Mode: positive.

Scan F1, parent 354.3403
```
    '73.0456' '41'
    '83.0853' '11' <C6H11+>
    '88.0759' '100' <C4H10NO+>
    '95.0867' '8'
    '110.1037' '17'
    '123.1164' '6' <C9H15+>
    '141.1275' '21' <C9H17O+>
    '266.9987' '12'
    '268.9727' '8'
    '354.3377' '42' <precursor>
```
C22H44NO2+; most likely C22H43NO2 as [M+H]+. No structure assigned. Estimated probability 0.75. tR 302 s.

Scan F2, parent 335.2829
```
    '67.0542' '20' <C5H7+>
    '71.0858' '12' <C5H11+>
    '81.0690' '10' <C6H9+>
    '85.1005' '13' <C6H13+>
    '89.0599' '100'
    '123.0838' '11'
    '133.0879' '7'
    '175.1496' '11'
    '195.1221' '18' <C8H19O5+>
    '224.1989' '12'
    '259.2409' '10'
    '275.1982' '7'
    '277.2842' '5'
    '301.2885' '10'
    '319.2965' '6'
```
Ion formula probably C18H39O5+. Estimated probability 0.55. tR 303 s.
Chance of each structure for C18H38O5 [M+H]+: 2-[2-[2-(2-decoxyethoxy)ethoxy]ethoxy]ethanol, CCCCCCCCCCOCCOCCOCCOCCO, p=0.19; not listed, p=0.81

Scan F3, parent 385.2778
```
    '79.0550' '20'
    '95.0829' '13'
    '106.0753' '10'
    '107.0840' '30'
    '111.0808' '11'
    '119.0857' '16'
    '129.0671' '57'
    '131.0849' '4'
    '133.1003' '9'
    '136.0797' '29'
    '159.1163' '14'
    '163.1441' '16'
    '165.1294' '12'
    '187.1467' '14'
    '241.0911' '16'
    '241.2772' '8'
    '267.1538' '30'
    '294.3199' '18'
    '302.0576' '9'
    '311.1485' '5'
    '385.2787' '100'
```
Fragments with one fitting formula: 159.1163 C12H15+, 133.1003 C10H13+, 131.0849 C10H11+, 119.0857 C9H11+, 111.0808 C7H11O+, 79.0550 C6H7+. tR 305 s.

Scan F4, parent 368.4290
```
    '60.0815' '10' <C3H10N+>
    '71.0836' '2'
    '122.9815' '3'
    '368.4253' '100' <precursor>
```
Ion formula probably C25H54N+. Estimated probability 0.88. tR 305 s.
Chance of each structure for C25H54N [M]+: docosyl(trimethyl)azanium, CCCCCCCCCCCCCCCCCCCCCC[N+](C)(C)C, p=0.30; docosan-9-yl(trimethyl)azanium, CCCCCCCCCCCCCC(CCCCCCCC)[N+](C)(C)C, p=0.10; docosan-8-yl(trimethyl)azanium, CCCCCCCCCCCCCCC(CCCCCCC)[N+](C)(C)C, p=0.08; docosan-10-yl(trimethyl)azanium, CCCCCCCCCCCCC(CCCCCCCCC)[N+](C)(C)C, p=0.08; docosan-5-yl(trimethyl)azanium, CCCCCCCCCCCCCCCCCC(CCCC)[N+](C)(C)C, p=0.03; not listed, p=0.41

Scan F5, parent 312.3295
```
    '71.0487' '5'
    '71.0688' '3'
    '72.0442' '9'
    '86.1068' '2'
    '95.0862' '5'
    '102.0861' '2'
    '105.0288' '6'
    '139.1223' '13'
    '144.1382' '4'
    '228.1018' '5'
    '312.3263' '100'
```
Fragments with one fitting formula: 95.0862 C7H11+, 72.0442 C3H6NO+. tR 311 s.

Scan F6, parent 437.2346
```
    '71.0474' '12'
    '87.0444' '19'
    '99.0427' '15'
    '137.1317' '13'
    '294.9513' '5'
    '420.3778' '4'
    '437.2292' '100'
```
Fragments with one fitting formula: 137.1317 C10H17+, 87.0444 C4H7O2+. tR 312 s.

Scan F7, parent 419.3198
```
    '71.0859' '68' <C5H11+>
    '81.0339' '6' <C5H5O+>
    '85.1002' '58' <C6H13+>
    '86.1023' '11'
    '87.0422' '6'
    '123.0392' '9'
    '149.0220' '100'
    '150.0259' '5'
    '197.0766' '5'
    '401.2877' '7'
```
Composition C26H43O4+; not identified further. Likely class: Benzene and substituted derivatives. This scan alone may not settle the call. Estimated probability 0.96. tR 315 s.

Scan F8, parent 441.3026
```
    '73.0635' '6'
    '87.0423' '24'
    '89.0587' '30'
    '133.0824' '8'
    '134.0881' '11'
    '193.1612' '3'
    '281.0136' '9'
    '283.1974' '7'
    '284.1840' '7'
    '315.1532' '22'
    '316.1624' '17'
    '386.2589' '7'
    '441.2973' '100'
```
Composition C26H42NaO4+; not identified further. Another ion of the same compound would help confirm this. tR 316 s.

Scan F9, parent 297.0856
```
    '73.0478' '10'
    '135.1124' '8'
    '207.0325' '14' <C8H6F2N2NaO+ (C4H7FO lost)>
    '281.0503' '100' <C11H9F3N2NaO2+ (CH4 lost)>
    '282.0508' '33'
```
Tentatively Fluzinamide, CNC(=O)N1CC(Oc2cccc(C(F)(F)F)c2)C1 (C12H13F3N2O2, [M+Na]+). Estimated probability 0.63. tR 322 s.
Chance of each structure for C12H13F3N2O2 [M+Na]+: Fluzinamide, CNC(=O)N1CC(Oc2cccc(C(F)(F)F)c2)C1, p=0.63; not listed, p=0.37

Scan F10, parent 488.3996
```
    '67.0539' '7' <C5H7+>
    '109.1003' '11' <C8H13+>
    '127.1114' '21' <C8H15O+>
    '327.2529' '100' <C19H35O4+>
    '328.2558' '7'
```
Ion formula probably C27H54NO6+. tR 326 s.

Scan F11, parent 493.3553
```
    '67.0548' '6' <C5H7+>
    '71.0485' '5' <C4H7O+>
    '104.9900' '6'
    '109.1007' '5' <C8H13+>
    '127.1114' '49' <C8H15O+>
    '202.9996' '7'
    '327.2522' '100'
    '328.2551' '16'
    '349.2359' '59' <C19H34NaO4+>
    '350.2366' '6'
    '388.2003' '6'
    '493.3492' '92' <precursor>
```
Ion formula probably C27H50NaO6+. tR 326 s.

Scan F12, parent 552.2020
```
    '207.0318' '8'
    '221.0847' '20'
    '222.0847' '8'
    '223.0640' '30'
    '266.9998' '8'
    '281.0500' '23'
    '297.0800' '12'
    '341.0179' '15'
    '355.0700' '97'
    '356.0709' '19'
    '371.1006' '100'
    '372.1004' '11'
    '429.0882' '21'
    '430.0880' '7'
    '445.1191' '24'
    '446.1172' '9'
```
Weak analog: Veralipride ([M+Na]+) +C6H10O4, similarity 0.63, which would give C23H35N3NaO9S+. tR 328 s.

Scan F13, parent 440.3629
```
    '71.0860' '21' <C5H11+>
    '85.1021' '18' <C6H13+>
    '86.1042' '27'
    '89.0599' '100' <C4H9O2+>
    '89.9919' '20'
    '133.0858' '96' <C6H13O3+>
    '134.0879' '18'
    '137.0553' '8'
    '239.1503' '14'
    '283.1742' '97' <C12H27O7+>
    '284.1010' '30'
    '301.2103' '7'
    '383.1680' '7'
    '423.3299' '81' <C22H47O7+ (NH3 lost)>
    '429.2797' '9'
    '440.3600' '11' <precursor>
```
Tentatively CCCCCCCCCCOCCOCCOCCOCCOCCOCCO or a related isomer (C22H46O7, [M+NH4]+). Estimated probability 0.50. tR 329 s.
Chance of each structure for C22H46O7 [M+NH4]+: CCCCCCCCCCOCCOCCOCCOCCOCCOCCO, p=0.42; CCCCCCCCC(C)OCCOCCOCCOCCOCCOCCO (in silico), p=0.05; CCCCCC(CCC)COCCOCCOCCOCCOCCOCCO, p=0.05; not listed, p=0.48

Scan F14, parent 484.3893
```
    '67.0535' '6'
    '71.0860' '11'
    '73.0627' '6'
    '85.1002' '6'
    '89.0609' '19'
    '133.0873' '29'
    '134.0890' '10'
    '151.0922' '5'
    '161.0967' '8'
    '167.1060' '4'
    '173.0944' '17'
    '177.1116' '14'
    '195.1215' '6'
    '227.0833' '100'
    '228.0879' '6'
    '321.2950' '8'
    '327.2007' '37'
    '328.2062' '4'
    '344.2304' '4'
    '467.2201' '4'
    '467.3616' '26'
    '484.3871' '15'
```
Composition C24H54NO8+; not identified further. This scan alone may not settle the call. tR 333 s.

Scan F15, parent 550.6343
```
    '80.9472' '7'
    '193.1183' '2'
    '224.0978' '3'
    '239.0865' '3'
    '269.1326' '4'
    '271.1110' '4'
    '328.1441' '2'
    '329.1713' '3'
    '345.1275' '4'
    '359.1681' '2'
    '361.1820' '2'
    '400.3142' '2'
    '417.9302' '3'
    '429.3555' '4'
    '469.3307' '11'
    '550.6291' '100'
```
Ion formula probably C38H80N+. This scan alone may not settle the call. tR 336 s.

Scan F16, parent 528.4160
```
    '71.0860' '9' <C5H11+>
    '89.0591' '100' <C4H9O2+>
    '133.0866' '76' <C6H13O3+>
    '177.1112' '6' <C8H17O4+>
    '239.1498' '37' <C10H23O6+>
    '265.1266' '6' <C11H21O7+>
    '283.1730' '10' <C12H27O7+>
    '327.2003' '22' <C14H31O8+>
    '371.2268' '14' <C16H35O9+>
    '511.3830' '100' <C26H55O9+ (NH3 lost)>
    '512.1916' '7'
    '512.3835' '19'
    '528.4133' '56' <precursor>
```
Tentatively CCCCCCCCCCOCCOCCOCCOCCOCCOCCOCCOCCO or a related isomer (C26H54O9, [M+NH4]+). Estimated probability 0.58. tR 339 s.
Chance of each structure for C26H54O9 [M+NH4]+: CCCCCCCCCCOCCOCCOCCOCCOCCOCCOCCOCCO, p=0.58; CC(C)CCCCCCCOCCOCCOCCOCCOCCOCCOCCOCCO, p=0.04; not listed, p=0.38

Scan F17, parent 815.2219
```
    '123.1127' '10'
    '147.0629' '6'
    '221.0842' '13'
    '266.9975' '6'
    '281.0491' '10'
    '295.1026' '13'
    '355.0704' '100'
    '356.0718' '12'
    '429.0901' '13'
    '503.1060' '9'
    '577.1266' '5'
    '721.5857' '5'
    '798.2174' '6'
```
Likely siloxane background ion. Estimated probability 0.95. tR 343 s.

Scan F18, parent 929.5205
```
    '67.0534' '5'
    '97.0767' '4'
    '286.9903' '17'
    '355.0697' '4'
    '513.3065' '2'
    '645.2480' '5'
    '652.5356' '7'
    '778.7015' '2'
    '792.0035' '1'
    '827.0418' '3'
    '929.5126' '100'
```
Fragments with one fitting formula: 97.0767 C5H9N2+, 67.0534 C5H7+. tR 345 s.

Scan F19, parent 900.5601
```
    '86.0959' '8' <C5H12N+>
    '119.0848' '3' <C9H11+>
    '146.9798' '2'
    '172.1214' '2'
    '514.2382' '2'
    '717.4843' '18'
    '718.4845' '7'
    '840.9650' '2'
    '841.4777' '39' <C49H71NaO8P+ (C3H9N lost)>
    '842.4812' '8'
    '900.5502' '100' <precursor>
```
Likely the lipid PC 44:12 (C52H80NO8P, [M+Na]+). Estimated probability 0.81. tR 349 s.

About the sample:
MS platform: 6560 Q-TOF LC/MS
Study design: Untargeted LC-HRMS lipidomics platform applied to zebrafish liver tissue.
Run type: pooled QC
Project: Lipidomics of zebrafish liver tissues
Keywords: lipidomics
Accession: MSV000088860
